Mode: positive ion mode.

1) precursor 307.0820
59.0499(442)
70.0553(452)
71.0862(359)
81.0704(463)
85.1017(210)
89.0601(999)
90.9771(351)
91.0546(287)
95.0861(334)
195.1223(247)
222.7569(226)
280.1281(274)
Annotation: Ion formula probably C16H11N4O3+. The call may need more than this one scan. Retention time: 10.5 min.

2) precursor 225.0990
55.0550(135) = C4H7+ loss of C5H6N4O3
57.0707(136) = C4H9+ loss of C5H4N4O3
67.0549(385) = C5H7+ loss of C4H6N4O3
69.0706(253) = C5H9+ loss of C4H4N4O3
70.0610(155)
70.0650(128) = C4H8N+ loss of C5H5N3O3
71.0499(249) = C4H7O+ loss of C5H6N4O2
79.0549(98) = C6H7+ loss of C3H6N4O3
81.0705(495) = C6H9+ loss of C3H4N4O3
83.0860(259) = C6H11+ loss of C3H2N4O3
85.0654(123) = C5H9O+ loss of C4H4N4O2
91.0548(121) = C7H7+ loss of C2H6N4O3
95.0607(384) = C5H7N2+ loss of C4H6N2O3
95.0857(466) = C7H11+ loss of C2H2N4O3
96.0558(110) = C4H6N3+ loss of C5H7NO3
109.1016(286)
113.0824(864) = C4H9N4+ loss of C5H4O3
116.9721(125)
137.0822(999) = C6H9N4+ loss of C3H4O3
141.0769(283) = C5H9N4O+ loss of C4H4O2
155.0928(277) = C6H11N4O+ loss of C3H2O2
161.9695(125)
165.0777(445) = C7H9N4O+ loss of C2H4O2
179.0929(687) = C8H11N4O+ loss of CH2O2
183.0879(524) = C7H11N4O2+ loss of C2H2O
184.9851(115)
197.1033(270) = C8H13N4O2+ loss of CO
201.9746(132)
Annotation: C9H13N4O3+; most likely C9H12N4O3 as [M+H]+. No structure assigned. This scan alone may not settle the call. Retention time: 10.5 min.

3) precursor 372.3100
55.0549(42) = C4H7+
57.0708(237) = C4H9+
67.0550(69) = C5H7+
69.0708(69) = C5H9+
71.0862(95) = C5H11+
73.0292(98) = C3H5O2+
81.0705(179) = C6H9+
83.0859(65) = C6H11+
89.0600(54)
95.0861(196) = C7H11+
133.0862(52)
144.9442(55)
147.1173(55) = C11H15+
159.0666(45) = C7H11O4+
241.8514(47)
251.1551(44)
283.2628(999) = C18H35O2+ loss of C3H7NO2
344.1748(318)
356.2129(525)
Annotation: Ion formula probably C21H42NO4+. This scan alone may not settle the call. Retention time: 10.4 min.

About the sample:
Organism: Papio
Instrument: Q Exactive
Preparation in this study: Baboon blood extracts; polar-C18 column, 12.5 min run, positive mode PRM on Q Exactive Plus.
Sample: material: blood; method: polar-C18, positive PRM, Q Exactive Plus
Title: Massive UTEP BB Pos PRM 04192019
